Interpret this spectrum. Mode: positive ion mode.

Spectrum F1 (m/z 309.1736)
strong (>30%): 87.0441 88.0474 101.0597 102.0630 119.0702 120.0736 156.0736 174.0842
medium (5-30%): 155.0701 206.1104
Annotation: Ion C13H26NO7+, likely [M+NH4]+ of C13H22O7; structure open. The selected precursor is its M+1 isotope peak. RT 193 s.

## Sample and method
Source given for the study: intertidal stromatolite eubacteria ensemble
MS platform: Q Exactive
Preparation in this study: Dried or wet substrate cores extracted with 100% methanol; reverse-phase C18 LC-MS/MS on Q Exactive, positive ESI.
Sample: core depth: top; extract: methanol (100%); material: stromatolite substrate core; method: C18 reverse phase, positive ESI, Q Exactive
Study: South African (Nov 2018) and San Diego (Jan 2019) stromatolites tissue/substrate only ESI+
